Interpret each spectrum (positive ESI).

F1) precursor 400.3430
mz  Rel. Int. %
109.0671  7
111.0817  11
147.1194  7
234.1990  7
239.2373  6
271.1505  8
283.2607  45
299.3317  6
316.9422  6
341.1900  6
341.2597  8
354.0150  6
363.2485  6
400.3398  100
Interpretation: Best ion formula, uncertain: C23H46NO4+. RT = 6.1 min

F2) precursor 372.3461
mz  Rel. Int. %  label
255.0898  2
265.2541  1
283.2651  66  C18H35O2+ (loss of C4H11NO)
284.2686  9
285.2703  3
349.1816  2
372.3470  100  precursor
Interpretation: Composition C22H46NO3+; not identified further. A better scan would help confirm this. RT = 6.1 min

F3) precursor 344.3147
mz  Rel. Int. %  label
95.0131  9
108.0800  9  C7H10N+
189.1203  15
207.2108  13
276.2675  11  C19H34N+ (loss of CH8O3)
278.2883  9
308.2954  100  C20H38NO+ (loss of 2 H2O)
309.2993  26
325.2005  12
326.3045  39  C20H40NO2+ (loss of H2O)
327.1791  10
327.2448  9
327.3090  17
341.1281  21
Interpretation: C20H42NO3+; most likely C20H41NO3 as [M+H]+. No structure assigned. RT = 5.4 min

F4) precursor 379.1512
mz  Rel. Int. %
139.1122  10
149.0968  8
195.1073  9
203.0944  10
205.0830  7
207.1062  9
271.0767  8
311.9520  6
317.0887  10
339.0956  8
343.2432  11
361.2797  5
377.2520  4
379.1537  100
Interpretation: Best ion formula, uncertain: C21H24NaO5+. Another ion of the same compound would help confirm this. RT = 5.5 min

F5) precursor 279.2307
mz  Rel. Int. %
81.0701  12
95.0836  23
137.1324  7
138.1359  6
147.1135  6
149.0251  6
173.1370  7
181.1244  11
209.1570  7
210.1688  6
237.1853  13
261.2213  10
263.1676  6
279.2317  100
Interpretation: Composition C18H31O2+; not identified further. RT = 5.9 min

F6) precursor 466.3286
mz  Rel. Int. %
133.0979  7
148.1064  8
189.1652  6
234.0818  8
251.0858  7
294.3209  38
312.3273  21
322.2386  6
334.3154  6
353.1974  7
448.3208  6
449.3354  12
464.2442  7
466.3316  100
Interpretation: Composition C23H49NO6P+; not identified further. RT = 6.6 min

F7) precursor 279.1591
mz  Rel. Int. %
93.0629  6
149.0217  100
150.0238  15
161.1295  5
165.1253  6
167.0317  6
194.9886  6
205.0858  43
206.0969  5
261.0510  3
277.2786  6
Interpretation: Composition C16H23O4+; not identified further. A better scan would help confirm this. Some main peaks are unassigned, so the spectrum may be mixed. RT = 6.3 min

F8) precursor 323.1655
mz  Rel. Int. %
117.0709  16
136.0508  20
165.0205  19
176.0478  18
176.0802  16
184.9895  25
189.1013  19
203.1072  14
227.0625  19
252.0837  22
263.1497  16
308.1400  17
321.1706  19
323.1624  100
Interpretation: Best ion formula, uncertain: C21H23O3+. A better scan would help confirm this. RT = 5.4 min

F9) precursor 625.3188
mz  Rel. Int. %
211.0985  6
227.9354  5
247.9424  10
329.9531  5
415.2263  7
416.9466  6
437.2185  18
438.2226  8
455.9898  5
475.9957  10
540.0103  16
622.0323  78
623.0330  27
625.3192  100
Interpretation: Composition C30H50NaO12+; not identified further. Some main peaks are unassigned, so the spectrum may be mixed. RT = 5.3 min

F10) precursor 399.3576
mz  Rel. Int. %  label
296.2950  100  C19H38NO+
297.2967  21
298.2956  2
399.3570  32  precursor
Interpretation: [M+H]+ of C23H46N2O3; probably pendecamaine, CCCCCCCCCCCCCCCC(=O)NCCC[N+](C)(C)CC(=O)[O-] or a near isomer. Likely class: Carboxylic acids and derivatives. RT = 5.9 min.
Chance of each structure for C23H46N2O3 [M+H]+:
- pendecamaine, CCCCCCCCCCCCCCCC(=O)NCCC[N+](C)(C)CC(=O)[O-] 0.80
- something else 0.20

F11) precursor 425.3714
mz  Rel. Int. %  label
97.9998  3
203.1388  3
321.1406  4
322.3124  100  C21H40NO+
323.3163  27
324.3127  3
343.2648  2
353.2484  4
365.1604  3
379.2215  3
423.2671  5
425.3748  23  precursor
Interpretation: [M+H]+ of C25H48N2O3; a weak lead is CCCCCCCCC=CCCCCCCCC(=O)NCCC[N+](C)(C)CC(=O)[O-] or something close to it. RT = 6.0 min.
Chance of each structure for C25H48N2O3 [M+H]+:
- CCCCCCCCC=CCCCCCCCC(=O)NCCC[N+](C)(C)CC(=O)[O-] 0.68
- something else 0.32

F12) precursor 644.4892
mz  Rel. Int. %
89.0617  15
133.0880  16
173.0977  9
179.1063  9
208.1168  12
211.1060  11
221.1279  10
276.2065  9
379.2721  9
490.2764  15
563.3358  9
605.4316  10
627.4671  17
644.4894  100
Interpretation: Best ion formula, uncertain: C32H70NO11+. A better scan would help confirm this. RT = 6.6 min

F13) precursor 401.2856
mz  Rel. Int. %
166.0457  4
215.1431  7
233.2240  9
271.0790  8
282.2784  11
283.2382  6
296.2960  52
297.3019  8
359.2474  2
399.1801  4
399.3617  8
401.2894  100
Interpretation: Best ion formula, uncertain: C20H42NaO6+. Another ion of the same compound would help confirm this. RT = 5.9 min

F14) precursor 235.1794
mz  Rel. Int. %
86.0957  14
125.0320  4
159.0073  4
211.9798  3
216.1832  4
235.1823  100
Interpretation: C14H23N2O+; most likely C14H22N2O as [M+H]+. No structure assigned. RT = 5.6 min

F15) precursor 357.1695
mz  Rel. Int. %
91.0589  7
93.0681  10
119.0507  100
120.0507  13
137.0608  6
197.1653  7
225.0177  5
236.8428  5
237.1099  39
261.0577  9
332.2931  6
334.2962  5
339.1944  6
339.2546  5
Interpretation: Best ion formula, uncertain: C21H25O5+. A better scan would help confirm this. Some main peaks are unassigned, so the spectrum may be mixed. RT = 5.5 min

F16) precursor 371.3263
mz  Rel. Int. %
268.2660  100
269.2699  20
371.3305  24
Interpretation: Best ion formula, uncertain: C21H43N2O3+. A better scan would help confirm this. RT = 5.3 min

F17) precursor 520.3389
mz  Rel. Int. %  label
138.0964  4
167.0260  6
184.0747  100  C12H10NO+
185.0817  5  C9H13O4+
186.0808  4
194.1863  5
251.1231  4
347.2433  5
405.1648  5
416.2362  5
425.3104  5
443.2498  5
485.0562  5
520.3393  45  precursor
Interpretation: Probably LPC 18:2, C26H50NO7P, as [M+H]+. RT = 5.6 min

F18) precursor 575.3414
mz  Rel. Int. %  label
135.0535  20
189.1104  22
189.1649  26  C14H21+
199.1292  20
227.1292  79  C12H19O4+
228.1350  36
245.1381  47  C12H21O5+
249.1105  24  C14H17O4+
370.2561  21
387.2350  86  C20H35O7+
415.2306  74  C21H35O8+
539.3610  41
557.3342  100  C29H49O10+ (loss of H2O)
558.3318  35
Interpretation: Best ion formula, uncertain: C29H51O11+. RT = 5.2 min

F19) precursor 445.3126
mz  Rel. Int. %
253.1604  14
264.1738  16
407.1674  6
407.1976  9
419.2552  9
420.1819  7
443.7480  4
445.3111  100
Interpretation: Composition C22H46NaO7+; not identified further. Another ion of the same compound would help confirm this. RT = 5.9 min

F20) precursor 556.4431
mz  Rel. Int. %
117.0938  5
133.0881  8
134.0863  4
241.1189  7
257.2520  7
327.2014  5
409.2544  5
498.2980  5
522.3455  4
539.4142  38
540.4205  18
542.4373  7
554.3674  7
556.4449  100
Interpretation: Best ion formula, uncertain: C28H62NO9+. A better scan would help confirm this. RT = 6.6 min

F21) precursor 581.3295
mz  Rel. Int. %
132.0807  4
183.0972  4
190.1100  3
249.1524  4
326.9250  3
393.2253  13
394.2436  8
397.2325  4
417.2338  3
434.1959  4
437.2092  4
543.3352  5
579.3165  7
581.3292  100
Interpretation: Best ion formula, uncertain: C29H50NaO10+. Another ion of the same compound would help confirm this. RT = 6.3 min

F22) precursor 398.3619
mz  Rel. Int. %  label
97.1013  2
135.0800  2
188.1034  2
207.1308  2
230.1258  1
244.9571  2
266.0697  2
309.2792  67  C20H37O2+ (loss of C4H11NO)
310.2800  11
323.1907  2
332.9422  2
355.1403  2
380.2932  2
398.3631  100  precursor
Interpretation: Composition C24H48NO3+; not identified further. A better scan would help confirm this. RT = 6.3 min

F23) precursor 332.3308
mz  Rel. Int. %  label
91.0539  7  C7H7+
181.1622  1
187.1432  1
201.1080  1
240.2672  14  C16H34N+ (loss of C7H8)
241.2716  2
242.2736  1
243.1220  1
280.2958  1
296.1104  1
330.3310  1
332.3309  100  precursor
Interpretation: [M]+ of C23H42N; a weak lead is Benzyl-dimethyl-tetradecylammonium, CCCCCCCCCCCCCC[N+](C)(C)Cc1ccccc1 or something close to it. Likely class: Benzene and substituted derivatives. A better scan would help confirm this. RT = 6.2 min.
Chance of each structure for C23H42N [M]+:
- Benzyl-dimethyl-tetradecylammonium, CCCCCCCCCCCCCC[N+](C)(C)Cc1ccccc1 0.58
- benzyl-dodecyl-diethylazanium, CCCCCCCCCCCC[N+](CC)(CC)Cc1ccccc1 0.03
- something else 0.39

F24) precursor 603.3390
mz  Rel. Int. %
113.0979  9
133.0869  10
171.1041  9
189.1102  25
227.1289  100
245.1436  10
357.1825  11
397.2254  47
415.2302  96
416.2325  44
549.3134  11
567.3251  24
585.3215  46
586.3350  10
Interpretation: Best ion formula, uncertain: C30H51O12+. A better scan would help confirm this. RT = 5.3 min

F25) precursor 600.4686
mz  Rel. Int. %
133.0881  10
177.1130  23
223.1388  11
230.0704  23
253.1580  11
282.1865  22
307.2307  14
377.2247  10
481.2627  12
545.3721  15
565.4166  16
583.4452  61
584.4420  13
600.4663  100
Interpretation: Composition C30H66NO10+; not identified further. A better scan would help confirm this. RT = 6.6 min

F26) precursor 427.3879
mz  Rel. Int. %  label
324.3253  100  C21H42NO+
325.3281  22
326.3364  3
427.3873  34  precursor
Interpretation: [M+H]+ of C25H50N2O3; a weak lead is carboxymethyl-dimethyl-[3-(octadecanoylamino)propyl]azanium, CCCCCCCCCCCCCCCCCC(=O)NCCC[N+](C)(C)CC(=O)[O-] or something close to it. RT = 6.4 min.
Chance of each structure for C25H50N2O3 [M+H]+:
- carboxymethyl-dimethyl-[3-(octadecanoylamino)propyl]azanium, CCCCCCCCCCCCCCCCCC(=O)NCCC[N+](C)(C)CC(=O)[O-] 0.69
- CC(C)CCCCCCCCCCCCCCC(=O)NCCC[N+](C)(C)CC(=O)[O-] 0.06
- something else 0.25

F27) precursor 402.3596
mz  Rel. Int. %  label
105.0688  3
173.0281  3
173.1288  3
183.1382  4
275.1964  4
277.1053  3
283.2626  100  C18H35O2+
284.2654  12
285.2706  5
297.3005  5
351.2401  3
383.2886  3
384.2931  4
402.3553  87  precursor
Interpretation: Best ion formula, uncertain: C23H48NO4+. A better scan would help confirm this. RT = 6.0 min

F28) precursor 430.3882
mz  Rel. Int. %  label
99.0423  8
167.1418  6  C11H19O+
169.0889  6
208.9288  5
226.0849  6
283.1639  5
295.2172  4
311.2922  93  C20H39O2+
312.2953  23
324.3311  12
325.3172  5
354.2433  5
410.3499  4
430.3879  100  precursor
Interpretation: Best ion formula, uncertain: C25H52NO4+. RT = 6.5 min

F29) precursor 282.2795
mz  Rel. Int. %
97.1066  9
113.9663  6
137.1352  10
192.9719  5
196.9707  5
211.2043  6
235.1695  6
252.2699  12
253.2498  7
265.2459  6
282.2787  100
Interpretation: C18H36NO+; most likely C18H35NO as [M+H]+. No structure assigned. RT = 5.5 min

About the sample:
Source: Homo sapiens
Instrument: maXis
Preparation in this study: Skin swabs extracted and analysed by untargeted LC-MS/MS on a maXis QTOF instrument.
Material: skin swab
Clinical group: healthy
Study: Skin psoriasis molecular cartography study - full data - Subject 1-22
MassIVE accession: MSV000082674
